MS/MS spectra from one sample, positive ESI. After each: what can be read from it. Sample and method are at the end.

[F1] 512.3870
# major
142.0266 [C2H9NO4P+]
# minor
83.0861,89.0577,95.0849 [C7H11+],121.0661,123.1150,161.1285,240.2448,284.2619,369.3507 [C27H45+]
Call: Tentative composition C29H55NO4P+. Estimated probability 0.65. Eluted at 390 s.
Candidates for C29H54NO4P [M+H]+, with the chance of each: CC(C)CCCC(C)C1CCC2C3CCC4CC(NCCOP(=O)(O)O)CCC4(C)C3CCC12C (in silico) (12%) | CC(C)CCCC(C)C1CCC2C3CCC4CC(OP(=O)(O)OCCN)CCC4(C)C3CCC12C (in silico) (4%) | not listed (84%)

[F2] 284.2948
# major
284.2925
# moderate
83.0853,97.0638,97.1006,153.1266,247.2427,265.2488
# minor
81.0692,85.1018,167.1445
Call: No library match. No formula scored well. Low-mass fragments fit 97.1006 C7H13+, 85.1018 C6H13+, 83.0853 C6H11+, 81.0692 C6H9+. Eluted at 397 s.

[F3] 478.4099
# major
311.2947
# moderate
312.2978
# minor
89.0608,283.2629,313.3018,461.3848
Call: Ion formula C26H56NO6+; adduct and structure open. Much of the strong signal is not assigned to this ion. Eluted at 403 s.

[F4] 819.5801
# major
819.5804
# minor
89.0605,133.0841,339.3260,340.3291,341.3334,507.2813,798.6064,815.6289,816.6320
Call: Tentative composition C42H84NaO13+. Another ion of the same compound would help confirm this. Eluted at 406 s.

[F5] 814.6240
# major
339.3257 [C22H43O2+]
# moderate
340.3280,814.6247 [C42H88NO13+ precursor]
# minor
89.0597 [C4H9O2+],117.0925,133.0883,341.3324,471.4013,797.5923,798.6010
Call: C42H88NO13+; most likely C42H84O13 as [M+NH4]+. No structure assigned. Estimated probability 0.81. Eluted at 407 s.
Candidates for C42H84O13 [M+NH4]+, with the chance of each: CCCCCCCCCCCCCCCCCCCC(=O)OCCOCCOCCOCCOCCOCCOCCOCCOCCOCCOCCO (in silico) (19%) | not listed (81%)

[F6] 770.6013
# major
339.3260 [C22H43O2+]
# moderate
340.3299,753.5707 [C40H81O12+ loss of NH3],770.6022 [C40H84NO12+ precursor]
# minor
89.0597 [C4H9O2+],133.0854 [C6H13O3+],362.3039,754.5825,767.5242,768.5293
Call: C40H84NO12+; most likely C40H80O12 as [M+NH4]+. No structure assigned. Estimated probability 0.81. Eluted at 411 s.
Candidates for C40H80O12 [M+NH4]+, with the chance of each: CCCCCCCCCCCCCCCCCCCC(=O)OCCOCCOCCOCCOCCOCCOCCOCCOCCOCCO (in silico) (14%) | CCCCCCCCC=CCCCCCCCCOCCOCCOCCOCCOCCOCCOCCOCCOCCOCCOCCO (in silico) (3%) | not listed (83%)

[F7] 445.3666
# major
165.0911 [C10H13O2+],427.3574 [C29H47O2+ loss of H2O],428.3654 [C29H48O2+•]
# moderate
123.1168 [C9H15+],135.0805 [C9H11O+],166.0970,177.0892,179.1077 [C11H15O2+],205.1229 [C13H17O2+],217.1202
Call: C29H49O3+; most likely C29H48O3 as [M+H]+. No structure assigned. Estimated probability 0.76. Eluted at 417 s.

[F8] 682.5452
# major
339.3259 [C22H43O2+]
# moderate
340.3267,538.5141,665.5173 [C36H73O10+ loss of NH3],679.4745,682.5446 [C36H76NO10+ precursor]
# minor
89.0586,133.0862,539.5189,680.4752
Call: Tentative composition C36H76NO10+. Another ion of the same compound would help confirm this. Estimated probability 0.66. Eluted at 422 s.

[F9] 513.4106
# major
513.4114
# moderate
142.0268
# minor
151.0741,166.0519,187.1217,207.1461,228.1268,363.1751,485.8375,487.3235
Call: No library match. No formula scored well. Eluted at 424 s.

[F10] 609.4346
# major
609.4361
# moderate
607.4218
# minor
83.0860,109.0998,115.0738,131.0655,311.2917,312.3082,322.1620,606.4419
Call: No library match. No formula scored well. Low-mass fragments fit 83.0860 C6H11+. Eluted at 428 s.

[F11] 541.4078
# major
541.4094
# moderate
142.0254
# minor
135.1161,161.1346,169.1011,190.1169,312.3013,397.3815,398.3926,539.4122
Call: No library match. No formula scored well. Low-mass fragments fit 169.1011 C13H13+, 135.1161 C10H15+. Eluted at 430 s.

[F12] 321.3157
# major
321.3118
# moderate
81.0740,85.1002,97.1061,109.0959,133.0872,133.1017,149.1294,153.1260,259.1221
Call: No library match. No formula scored well. Eluted at 444 s.

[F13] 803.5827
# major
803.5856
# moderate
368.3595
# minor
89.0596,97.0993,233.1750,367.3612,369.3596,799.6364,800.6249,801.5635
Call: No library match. No formula scored well. Low-mass fragments fit 89.0596 C4H9O2+. Eluted at 448 s.

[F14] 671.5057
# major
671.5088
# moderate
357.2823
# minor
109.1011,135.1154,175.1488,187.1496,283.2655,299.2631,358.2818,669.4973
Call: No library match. No formula scored well. Low-mass fragments fit 109.1011 C8H13+. Eluted at 462 s.

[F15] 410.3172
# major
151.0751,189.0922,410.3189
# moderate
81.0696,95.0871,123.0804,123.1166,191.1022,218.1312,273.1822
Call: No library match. No formula scored well. Low-mass fragments fit 123.1166 C9H15+, 81.0696 C6H9+. Eluted at 462 s.

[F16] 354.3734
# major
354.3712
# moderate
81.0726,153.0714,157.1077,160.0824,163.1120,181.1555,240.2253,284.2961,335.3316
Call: Tentative composition C23H48NO+. Eluted at 465 s.

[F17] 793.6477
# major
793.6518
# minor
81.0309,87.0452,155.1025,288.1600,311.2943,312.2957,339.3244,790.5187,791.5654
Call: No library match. No formula scored well. Eluted at 467 s.

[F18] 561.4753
# major
367.3586 [C24H47O2+]
# moderate
124.0882,310.3105,368.3585,559.4745
# minor
89.0598,97.1009,125.0855,282.2769,561.4816
Call: Tentative composition C32H65O7+. Estimated probability 0.54. Eluted at 476 s.
Candidates for C32H64O7 [M+H]+, with the chance of each: CCCCCCCCCCCCCCCCCCCCCC(=O)OCCOCCOCCOCCOCCO (in silico) (21%) | not listed (79%)

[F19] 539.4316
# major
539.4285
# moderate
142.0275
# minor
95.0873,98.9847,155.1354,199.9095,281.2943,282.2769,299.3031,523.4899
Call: Tentative composition C32H59O6+. This spectrum alone may not be enough to confirm it. Eluted at 482 s.

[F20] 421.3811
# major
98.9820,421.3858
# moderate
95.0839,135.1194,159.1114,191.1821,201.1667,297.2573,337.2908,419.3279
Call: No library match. No formula scored well. Eluted at 490 s.

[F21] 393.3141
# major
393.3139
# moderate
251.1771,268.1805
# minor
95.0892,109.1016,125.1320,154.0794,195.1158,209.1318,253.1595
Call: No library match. No formula scored well. Low-mass fragments fit 125.1320 C9H17+, 109.1016 C8H13+. Eluted at 494 s.

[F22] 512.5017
# major
494.4948 [C32H64NO2+ loss of H2O]
# moderate
176.9617,242.2468 [C15H32NO+],252.2697 [C17H34N+],270.2767,495.4967,512.5034 [C32H66NO3+ precursor]
# minor
95.0850 [C7H11+],271.2875,288.2845
Call: C32H66NO3+; most likely C32H65NO3 as [M+H]+. No structure assigned. A better scan would help confirm this. Estimated probability 0.72. Eluted at 495 s.

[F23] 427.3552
# major
165.0907 [C10H13O2+],427.3554 [C29H47O2+ precursor]
# moderate
81.0699 [C6H9+],95.0855 [C7H11+],163.1110 [C11H15O+],191.1072 [C12H15O2+],203.1400,217.1224 [C14H17O2+],231.1368 [C15H19O2+],425.3732
Call: Tentative composition C29H47O2+. A better scan would help confirm this. Estimated probability 0.79. Eluted at 496 s.
Candidates for C29H46O2 [M+H]+, with the chance of each: CC(C)=CCCC(C)=CCCC(C)CCCC1(C)CCc2c(C)c(O)c(C)c(C)c2O1 (32%) | C=CC(C(C)CCC=C(C)CCCC(C)C)C1(C)CCc2c(C)c(O)c(C)c(C)c2O1 (5%) | CC(C)=CCCC(C)=CCCC(C)=CCCC(C)CCc1c(C)c(O)c(C)c(C)c1O (4%) | not listed (59%)

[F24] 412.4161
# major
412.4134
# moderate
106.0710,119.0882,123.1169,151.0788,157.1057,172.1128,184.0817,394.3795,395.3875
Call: Tentative composition C26H54NO2+. A better scan would help confirm this. Eluted at 499 s.

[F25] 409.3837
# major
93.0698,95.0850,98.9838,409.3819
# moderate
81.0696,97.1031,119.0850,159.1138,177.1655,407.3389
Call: Ion formula C30H49+; adduct and structure open. A better scan would help confirm this. Much of the strong signal is not assigned to this ion. Eluted at 502 s.

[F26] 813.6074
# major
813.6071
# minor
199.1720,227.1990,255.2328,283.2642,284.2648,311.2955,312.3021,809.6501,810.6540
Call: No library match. No formula scored well. Eluted at 505 s.

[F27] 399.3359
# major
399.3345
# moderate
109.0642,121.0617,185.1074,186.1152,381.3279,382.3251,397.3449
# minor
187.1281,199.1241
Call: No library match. No formula scored well. Eluted at 505 s.

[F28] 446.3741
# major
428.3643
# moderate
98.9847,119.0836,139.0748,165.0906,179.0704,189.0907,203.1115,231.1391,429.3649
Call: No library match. Tentative formulas, best first: C25H53NO3P+ (score 0.19, explains 44%). Losses from the precursor: H2O to 428.3643. Eluted at 511 s.

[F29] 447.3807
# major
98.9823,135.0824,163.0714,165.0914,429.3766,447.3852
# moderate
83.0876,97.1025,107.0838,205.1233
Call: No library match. No formula scored well. Eluted at 513 s.

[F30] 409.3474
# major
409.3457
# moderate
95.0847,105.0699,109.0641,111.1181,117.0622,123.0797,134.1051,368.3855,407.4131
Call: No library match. No formula scored well. Low-mass fragments fit 105.0699 C8H9+, 95.0847 C7H11+. Eluted at 528 s.

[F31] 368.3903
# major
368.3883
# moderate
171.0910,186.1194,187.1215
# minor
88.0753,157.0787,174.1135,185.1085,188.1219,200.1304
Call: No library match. No formula scored well. Low-mass fragments fit 88.0753 C4H10NO+. Eluted at 529 s.

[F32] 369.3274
# major
187.1236 [C12H15N2+],369.3253 [C25H41N2+ precursor]
# moderate
199.1238 [C13H15N2+],213.1376 [C14H17N2+]
# minor
171.0937,172.1008,174.1132,186.1169,188.1290,200.1301
Call: Tentative composition C25H41N2+. A better scan would help confirm this. Estimated probability 0.75. Eluted at 530 s.

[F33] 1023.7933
# major
283.2639 [C18H35O2+]
# moderate
255.2311 [C16H31O2+],284.2667,311.2952 [C20H39O2+]
# minor
256.2330,285.2695,312.2972,327.2880,371.3161,415.3368
Call: Tentative composition C56H111O15+. Estimated probability 0.66. Eluted at 534 s.
Candidates for C56H110O15 [M+H]+, with the chance of each: CCCCCCCCCCCCCCCC(=O)OCCOCCOCCOCCOCCOCCOCCOCCOCCOCCOCCOCCOC(=O)CCCCCCCCCCCCCCC (48%) | not listed (52%)

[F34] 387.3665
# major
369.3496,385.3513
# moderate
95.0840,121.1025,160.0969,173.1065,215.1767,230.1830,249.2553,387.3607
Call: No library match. No formula scored well. Eluted at 537 s.

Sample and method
Sample origin: Homo sapiens
Mass spectrometer: maXis
Preparation in this study: Fecal swab heads extracted with 90% ethanol-water, sonicated, dried and resuspended; reverse-phase C18 UHPLC on Bruker Impact HD qTOF, positive ESI, data-dependent MS/MS.
Study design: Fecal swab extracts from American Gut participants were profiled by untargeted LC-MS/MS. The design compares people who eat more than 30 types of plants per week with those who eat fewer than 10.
Material: feces (swab extract)
Extract: 90% ethanol-water
Study: AMG Veg 500 09222016
Tags: fecal, American Gut, plant eaters
Repository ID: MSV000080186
